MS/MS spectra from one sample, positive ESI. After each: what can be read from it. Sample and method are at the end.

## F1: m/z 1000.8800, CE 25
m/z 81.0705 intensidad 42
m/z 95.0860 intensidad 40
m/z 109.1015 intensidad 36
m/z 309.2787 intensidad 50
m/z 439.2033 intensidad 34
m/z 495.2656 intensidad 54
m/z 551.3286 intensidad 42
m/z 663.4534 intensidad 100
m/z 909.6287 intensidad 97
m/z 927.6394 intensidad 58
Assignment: Low-mass fragments fit 109.1015 C8H13+, 95.0860 C7H11+, 81.0705 C6H9+. No confident formula. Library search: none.

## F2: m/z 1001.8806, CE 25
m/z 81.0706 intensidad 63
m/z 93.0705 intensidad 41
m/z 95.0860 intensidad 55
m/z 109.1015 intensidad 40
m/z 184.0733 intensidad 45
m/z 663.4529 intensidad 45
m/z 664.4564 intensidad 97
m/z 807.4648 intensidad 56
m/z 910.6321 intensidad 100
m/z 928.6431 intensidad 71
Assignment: Low-mass fragments fit 109.1015 C8H13+, 95.0860 C7H11+, 93.0705 C7H9+, 81.0706 C6H9+. No confident formula. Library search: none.

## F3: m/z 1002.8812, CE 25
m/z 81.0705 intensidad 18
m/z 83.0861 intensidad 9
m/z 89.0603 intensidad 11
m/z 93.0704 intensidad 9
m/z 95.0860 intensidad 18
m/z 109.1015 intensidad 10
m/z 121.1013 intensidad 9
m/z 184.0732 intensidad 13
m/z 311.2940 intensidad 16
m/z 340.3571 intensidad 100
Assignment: Low-mass fragments fit 109.1015 C8H13+, 95.0860 C7H11+, 93.0704 C7H9+, 89.0603 C4H9O2+, 83.0861 C6H11+, 81.0705 C6H9+. No confident formula. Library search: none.

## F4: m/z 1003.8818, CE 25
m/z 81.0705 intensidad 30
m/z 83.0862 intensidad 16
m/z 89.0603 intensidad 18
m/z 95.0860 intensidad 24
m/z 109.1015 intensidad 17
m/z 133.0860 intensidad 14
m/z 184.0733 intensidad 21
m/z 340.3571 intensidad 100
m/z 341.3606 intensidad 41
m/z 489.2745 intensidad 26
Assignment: Low-mass fragments fit 109.1015 C8H13+, 95.0860 C7H11+, 89.0603 C4H9O2+, 83.0862 C6H11+, 81.0705 C6H9+. Possible markers: 89.0603 (polyethylene glycol unit). No confident formula. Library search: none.

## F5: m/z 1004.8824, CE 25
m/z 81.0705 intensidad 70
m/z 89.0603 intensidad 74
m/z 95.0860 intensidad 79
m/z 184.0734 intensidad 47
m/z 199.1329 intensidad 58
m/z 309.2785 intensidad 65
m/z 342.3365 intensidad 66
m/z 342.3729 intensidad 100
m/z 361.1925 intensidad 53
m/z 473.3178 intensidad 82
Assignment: Low-mass fragments fit 95.0860 C7H11+, 89.0603 C4H9O2+, 81.0705 C6H9+. Possible markers: 89.0603 (polyethylene glycol unit). No confident formula. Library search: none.

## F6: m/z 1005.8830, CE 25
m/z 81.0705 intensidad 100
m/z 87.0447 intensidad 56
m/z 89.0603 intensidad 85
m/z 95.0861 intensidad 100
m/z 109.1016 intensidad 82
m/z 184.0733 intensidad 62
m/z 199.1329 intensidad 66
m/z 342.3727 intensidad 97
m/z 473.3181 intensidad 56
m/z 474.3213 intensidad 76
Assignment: Low-mass fragments fit 109.1016 C8H13+, 95.0861 C7H11+, 89.0603 C4H9O2+, 87.0447 C4H7O2+, 81.0705 C6H9+. Possible markers: 89.0603 (polyethylene glycol unit). No confident formula. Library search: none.

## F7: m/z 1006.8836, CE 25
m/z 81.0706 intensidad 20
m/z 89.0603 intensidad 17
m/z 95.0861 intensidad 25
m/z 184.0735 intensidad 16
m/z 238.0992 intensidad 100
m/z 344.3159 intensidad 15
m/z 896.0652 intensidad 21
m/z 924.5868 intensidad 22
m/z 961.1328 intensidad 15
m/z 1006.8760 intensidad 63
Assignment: Low-mass fragments fit 95.0861 C7H11+, 89.0603 C4H9O2+, 81.0706 C6H9+. Possible markers: 89.0603 (polyethylene glycol unit). No confident formula. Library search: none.

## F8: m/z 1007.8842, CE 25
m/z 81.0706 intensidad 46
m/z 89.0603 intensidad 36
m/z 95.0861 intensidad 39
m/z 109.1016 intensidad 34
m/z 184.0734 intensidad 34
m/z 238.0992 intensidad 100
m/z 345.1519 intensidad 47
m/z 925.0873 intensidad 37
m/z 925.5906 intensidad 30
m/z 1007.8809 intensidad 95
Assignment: Low-mass fragments fit 109.1016 C8H13+, 95.0861 C7H11+, 89.0603 C4H9O2+, 81.0706 C6H9+. Possible markers: 89.0603 (polyethylene glycol unit). No confident formula. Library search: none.

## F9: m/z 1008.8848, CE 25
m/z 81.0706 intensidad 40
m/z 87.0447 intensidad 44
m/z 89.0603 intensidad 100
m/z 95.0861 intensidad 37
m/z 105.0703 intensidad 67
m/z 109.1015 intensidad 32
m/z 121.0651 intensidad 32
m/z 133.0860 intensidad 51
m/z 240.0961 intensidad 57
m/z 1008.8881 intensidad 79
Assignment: Low-mass fragments fit 109.1015 C8H13+, 105.0703 C8H9+, 95.0861 C7H11+, 89.0603 C4H9O2+, 87.0447 C4H7O2+, 81.0706 C6H9+. Possible markers: 89.0603 (polyethylene glycol unit). No confident formula. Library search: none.

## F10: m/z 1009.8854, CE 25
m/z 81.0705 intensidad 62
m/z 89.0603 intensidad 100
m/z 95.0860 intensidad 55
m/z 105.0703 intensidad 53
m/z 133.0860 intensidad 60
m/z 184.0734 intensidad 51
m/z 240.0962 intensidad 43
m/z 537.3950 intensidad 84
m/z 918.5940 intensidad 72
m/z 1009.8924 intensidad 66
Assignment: Low-mass fragments fit 105.0703 C8H9+, 95.0860 C7H11+, 89.0603 C4H9O2+, 81.0705 C6H9+. Possible markers: 89.0603 (polyethylene glycol unit). No confident formula. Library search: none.

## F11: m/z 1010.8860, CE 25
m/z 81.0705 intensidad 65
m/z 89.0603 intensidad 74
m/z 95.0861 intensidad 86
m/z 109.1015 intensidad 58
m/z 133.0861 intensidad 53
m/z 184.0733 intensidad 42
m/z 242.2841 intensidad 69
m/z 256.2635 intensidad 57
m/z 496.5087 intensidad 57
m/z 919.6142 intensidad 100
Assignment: Low-mass fragments fit 109.1015 C8H13+, 95.0861 C7H11+, 89.0603 C4H9O2+, 81.0705 C6H9+. Possible markers: 89.0603 (polyethylene glycol unit). No confident formula. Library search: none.

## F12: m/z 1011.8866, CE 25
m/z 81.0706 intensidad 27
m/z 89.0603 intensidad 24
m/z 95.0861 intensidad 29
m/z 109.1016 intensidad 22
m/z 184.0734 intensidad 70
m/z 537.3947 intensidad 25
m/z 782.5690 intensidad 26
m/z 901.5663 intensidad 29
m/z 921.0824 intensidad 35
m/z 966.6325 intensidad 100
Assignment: Low-mass fragments fit 109.1016 C8H13+, 95.0861 C7H11+, 89.0603 C4H9O2+, 81.0706 C6H9+. Possible markers: 89.0603 (polyethylene glycol unit). No confident formula. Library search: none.

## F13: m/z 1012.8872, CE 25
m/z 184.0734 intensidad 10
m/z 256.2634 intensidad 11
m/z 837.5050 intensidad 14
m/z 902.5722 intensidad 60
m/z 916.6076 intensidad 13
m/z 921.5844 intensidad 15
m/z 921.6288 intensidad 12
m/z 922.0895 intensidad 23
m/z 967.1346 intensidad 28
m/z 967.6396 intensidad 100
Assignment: No confident formula. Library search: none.

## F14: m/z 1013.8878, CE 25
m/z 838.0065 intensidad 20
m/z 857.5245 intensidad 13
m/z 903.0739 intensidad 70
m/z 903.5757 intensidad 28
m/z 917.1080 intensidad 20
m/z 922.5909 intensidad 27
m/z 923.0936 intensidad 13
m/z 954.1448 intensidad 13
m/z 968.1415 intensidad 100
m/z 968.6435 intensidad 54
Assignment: No confident formula. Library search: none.

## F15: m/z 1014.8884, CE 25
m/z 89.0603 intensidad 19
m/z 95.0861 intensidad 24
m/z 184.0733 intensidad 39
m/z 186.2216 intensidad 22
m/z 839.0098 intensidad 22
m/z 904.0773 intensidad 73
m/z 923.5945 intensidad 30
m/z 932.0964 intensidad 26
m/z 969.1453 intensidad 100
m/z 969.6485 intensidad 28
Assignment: Low-mass fragments fit 95.0861 C7H11+, 89.0603 C4H9O2+. Possible markers: 89.0603 (polyethylene glycol unit). No confident formula. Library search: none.

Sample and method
Sample origin: Mus musculus
MS platform: Thermo Q Exactive Plus Orbitrap
Study design: Mice were orally gavaged weekly for 12 weeks with 50 nm nanoplastic or 500 nm microplastic polystyrene particles, or PBS as control. Liver lipidomics was used to assess changes in hepatic lipid metabolism after particle ingestion.
Run details: time: 12 weeks; material: liver; dose: 100 mg/kg body weight weekly; treatment: 50 nm polystyrene nanoplastic; sample source: Liver
Dataset: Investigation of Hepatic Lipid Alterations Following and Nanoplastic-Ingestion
